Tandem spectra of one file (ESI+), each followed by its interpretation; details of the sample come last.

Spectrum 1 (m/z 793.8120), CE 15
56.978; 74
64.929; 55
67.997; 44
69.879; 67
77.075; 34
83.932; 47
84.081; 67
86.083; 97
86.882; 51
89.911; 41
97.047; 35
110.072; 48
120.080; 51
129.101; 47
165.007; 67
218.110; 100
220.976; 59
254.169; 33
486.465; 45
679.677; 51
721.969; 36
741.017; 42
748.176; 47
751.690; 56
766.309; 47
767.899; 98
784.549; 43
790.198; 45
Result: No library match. Formula: undetermined. The spectrum may be mixed. Eluted at 9.0 min.

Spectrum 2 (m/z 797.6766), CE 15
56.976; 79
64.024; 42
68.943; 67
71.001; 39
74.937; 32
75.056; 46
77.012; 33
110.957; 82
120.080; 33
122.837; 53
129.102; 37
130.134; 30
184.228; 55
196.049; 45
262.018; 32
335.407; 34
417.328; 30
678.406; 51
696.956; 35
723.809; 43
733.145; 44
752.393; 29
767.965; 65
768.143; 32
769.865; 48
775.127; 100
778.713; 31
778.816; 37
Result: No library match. Formula: undetermined. The spectrum may be mixed. Eluted at 9.0 min.

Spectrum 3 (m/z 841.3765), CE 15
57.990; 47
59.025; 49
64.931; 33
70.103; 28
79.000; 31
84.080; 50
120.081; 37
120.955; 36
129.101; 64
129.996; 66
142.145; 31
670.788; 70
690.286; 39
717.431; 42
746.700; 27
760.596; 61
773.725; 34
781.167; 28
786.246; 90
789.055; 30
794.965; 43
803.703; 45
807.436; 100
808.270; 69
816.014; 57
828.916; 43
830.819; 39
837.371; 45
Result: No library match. Formula: undetermined. The spectrum may be mixed. Eluted at 9.1 min.

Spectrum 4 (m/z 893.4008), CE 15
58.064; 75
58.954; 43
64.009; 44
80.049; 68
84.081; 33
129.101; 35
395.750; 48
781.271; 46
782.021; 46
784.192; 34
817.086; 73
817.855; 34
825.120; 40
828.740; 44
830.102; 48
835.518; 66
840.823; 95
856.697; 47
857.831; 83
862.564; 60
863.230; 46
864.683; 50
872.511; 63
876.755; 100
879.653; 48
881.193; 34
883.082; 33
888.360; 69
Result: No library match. Formula: undetermined. The spectrum may be mixed. Eluted at 9.1 min.

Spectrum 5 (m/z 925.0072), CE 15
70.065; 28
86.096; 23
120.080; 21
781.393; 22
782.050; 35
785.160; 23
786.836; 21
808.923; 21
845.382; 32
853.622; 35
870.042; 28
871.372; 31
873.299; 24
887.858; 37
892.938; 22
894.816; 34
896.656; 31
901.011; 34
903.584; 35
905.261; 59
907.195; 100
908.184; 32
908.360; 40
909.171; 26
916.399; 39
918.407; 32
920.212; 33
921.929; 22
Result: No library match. Formula: undetermined. The spectrum may be mixed. Eluted at 9.2 min.

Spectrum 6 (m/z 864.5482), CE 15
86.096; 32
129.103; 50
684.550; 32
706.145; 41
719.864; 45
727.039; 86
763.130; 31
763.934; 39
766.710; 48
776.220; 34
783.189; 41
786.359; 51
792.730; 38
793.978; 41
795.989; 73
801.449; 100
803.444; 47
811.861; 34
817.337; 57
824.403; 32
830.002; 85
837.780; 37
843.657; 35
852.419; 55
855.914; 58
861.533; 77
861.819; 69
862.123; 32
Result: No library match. Formula: undetermined. The spectrum may be mixed. Eluted at 9.3 min.

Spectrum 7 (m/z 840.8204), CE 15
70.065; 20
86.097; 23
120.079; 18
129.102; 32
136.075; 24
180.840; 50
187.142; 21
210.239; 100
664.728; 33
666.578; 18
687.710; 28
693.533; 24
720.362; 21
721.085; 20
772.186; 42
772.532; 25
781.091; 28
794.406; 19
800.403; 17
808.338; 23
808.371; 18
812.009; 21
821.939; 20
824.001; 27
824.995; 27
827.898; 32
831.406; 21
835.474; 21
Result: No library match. Formula: undetermined. The spectrum may be mixed. Eluted at 9.4 min.

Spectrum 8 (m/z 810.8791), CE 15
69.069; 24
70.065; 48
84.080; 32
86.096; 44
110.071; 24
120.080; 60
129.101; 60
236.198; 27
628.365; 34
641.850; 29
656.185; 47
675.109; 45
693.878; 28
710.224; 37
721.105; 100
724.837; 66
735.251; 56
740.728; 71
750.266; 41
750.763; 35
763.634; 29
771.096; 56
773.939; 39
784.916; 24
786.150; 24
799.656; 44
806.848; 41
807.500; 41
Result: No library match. Formula: undetermined. The spectrum may be mixed. Eluted at 9.5 min.

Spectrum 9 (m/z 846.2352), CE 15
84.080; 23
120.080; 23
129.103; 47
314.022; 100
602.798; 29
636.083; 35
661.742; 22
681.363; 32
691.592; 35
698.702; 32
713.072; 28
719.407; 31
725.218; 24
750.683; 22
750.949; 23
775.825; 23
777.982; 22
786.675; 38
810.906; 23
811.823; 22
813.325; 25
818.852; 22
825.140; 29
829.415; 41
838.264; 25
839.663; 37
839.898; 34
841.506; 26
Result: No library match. Formula: undetermined. The spectrum may be mixed. Eluted at 9.6 min.

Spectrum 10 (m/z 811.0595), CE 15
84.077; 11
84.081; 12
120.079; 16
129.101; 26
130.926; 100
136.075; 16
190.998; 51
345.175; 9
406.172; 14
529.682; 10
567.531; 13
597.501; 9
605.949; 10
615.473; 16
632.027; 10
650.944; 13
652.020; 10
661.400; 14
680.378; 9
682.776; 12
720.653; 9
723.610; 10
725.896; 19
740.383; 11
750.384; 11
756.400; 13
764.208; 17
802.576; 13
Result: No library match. Formula: undetermined. The spectrum may be mixed. Eluted at 9.8 min.

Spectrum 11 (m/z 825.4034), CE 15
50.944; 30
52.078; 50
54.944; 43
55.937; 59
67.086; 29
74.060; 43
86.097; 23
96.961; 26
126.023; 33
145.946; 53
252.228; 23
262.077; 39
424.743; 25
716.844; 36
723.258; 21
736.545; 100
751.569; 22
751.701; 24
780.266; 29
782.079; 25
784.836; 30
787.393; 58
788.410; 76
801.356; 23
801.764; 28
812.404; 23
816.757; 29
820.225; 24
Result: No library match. Formula: undetermined. The spectrum may be mixed. Eluted at 9.8 min.

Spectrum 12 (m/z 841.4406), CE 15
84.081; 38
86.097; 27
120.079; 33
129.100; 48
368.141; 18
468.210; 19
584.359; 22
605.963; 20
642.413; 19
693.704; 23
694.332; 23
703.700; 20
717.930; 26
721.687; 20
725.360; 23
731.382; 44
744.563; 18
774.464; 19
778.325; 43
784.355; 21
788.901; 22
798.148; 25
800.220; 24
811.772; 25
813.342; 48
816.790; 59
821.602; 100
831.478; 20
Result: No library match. Formula: undetermined. The spectrum may be mixed. Eluted at 9.9 min.

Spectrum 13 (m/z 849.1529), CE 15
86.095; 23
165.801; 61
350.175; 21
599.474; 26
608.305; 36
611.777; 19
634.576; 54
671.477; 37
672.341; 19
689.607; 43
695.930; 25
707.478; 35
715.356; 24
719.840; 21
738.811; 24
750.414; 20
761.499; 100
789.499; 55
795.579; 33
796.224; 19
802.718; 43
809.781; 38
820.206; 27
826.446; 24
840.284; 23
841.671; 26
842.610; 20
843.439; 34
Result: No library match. Formula: undetermined. The spectrum may be mixed. Eluted at 9.9 min.

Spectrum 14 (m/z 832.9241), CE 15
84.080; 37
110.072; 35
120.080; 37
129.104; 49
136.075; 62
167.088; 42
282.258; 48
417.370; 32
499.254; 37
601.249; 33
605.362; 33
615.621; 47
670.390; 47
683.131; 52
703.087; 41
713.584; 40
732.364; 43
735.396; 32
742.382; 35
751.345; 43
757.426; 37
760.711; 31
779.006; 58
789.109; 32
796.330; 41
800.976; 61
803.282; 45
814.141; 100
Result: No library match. Formula: undetermined. The spectrum may be mixed. Eluted at 10.0 min.

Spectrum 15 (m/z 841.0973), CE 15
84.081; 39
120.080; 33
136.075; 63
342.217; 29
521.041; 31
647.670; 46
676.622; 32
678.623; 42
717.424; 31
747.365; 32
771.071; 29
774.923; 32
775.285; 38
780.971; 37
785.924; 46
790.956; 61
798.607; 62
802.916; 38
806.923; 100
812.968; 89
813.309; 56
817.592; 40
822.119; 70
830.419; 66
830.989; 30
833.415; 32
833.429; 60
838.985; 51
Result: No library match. Formula: undetermined. The spectrum may be mixed. Eluted at 10.0 min.

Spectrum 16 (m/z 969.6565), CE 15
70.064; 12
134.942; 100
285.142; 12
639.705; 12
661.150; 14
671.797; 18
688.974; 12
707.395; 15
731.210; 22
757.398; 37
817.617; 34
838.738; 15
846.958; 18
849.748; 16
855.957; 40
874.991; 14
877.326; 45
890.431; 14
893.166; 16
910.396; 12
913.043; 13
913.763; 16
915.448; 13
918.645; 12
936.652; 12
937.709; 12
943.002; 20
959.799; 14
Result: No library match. Formula: undetermined. The spectrum may be mixed. Eluted at 10.1 min.

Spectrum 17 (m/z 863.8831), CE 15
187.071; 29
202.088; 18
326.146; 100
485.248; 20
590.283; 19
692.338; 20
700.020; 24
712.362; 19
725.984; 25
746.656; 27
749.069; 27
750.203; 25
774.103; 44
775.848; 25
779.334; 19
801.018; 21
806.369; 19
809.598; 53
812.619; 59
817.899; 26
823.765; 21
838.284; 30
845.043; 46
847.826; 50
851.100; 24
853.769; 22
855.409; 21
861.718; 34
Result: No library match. Formula: undetermined. The spectrum may be mixed. Eluted at 10.3 min.

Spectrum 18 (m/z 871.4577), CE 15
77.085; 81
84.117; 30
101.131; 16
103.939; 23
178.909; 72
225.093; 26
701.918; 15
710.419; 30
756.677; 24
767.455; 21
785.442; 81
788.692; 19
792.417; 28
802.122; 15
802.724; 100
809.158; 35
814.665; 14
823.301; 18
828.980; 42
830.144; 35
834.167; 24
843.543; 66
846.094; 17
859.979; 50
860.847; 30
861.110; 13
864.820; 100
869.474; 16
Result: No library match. Formula: undetermined. The spectrum may be mixed. Eluted at 10.3 min.

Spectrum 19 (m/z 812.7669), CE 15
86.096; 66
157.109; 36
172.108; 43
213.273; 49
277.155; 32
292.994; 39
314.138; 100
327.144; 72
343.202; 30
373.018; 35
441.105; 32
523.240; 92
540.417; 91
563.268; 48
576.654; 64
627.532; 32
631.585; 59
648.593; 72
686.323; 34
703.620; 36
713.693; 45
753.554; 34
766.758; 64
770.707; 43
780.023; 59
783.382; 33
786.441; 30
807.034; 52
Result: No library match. Formula: undetermined. Neutral losses: CH2O2 to 766.758. The spectrum may be mixed. Eluted at 10.4 min.

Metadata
Mass spectrometer: Waters SYNAPT G2-S
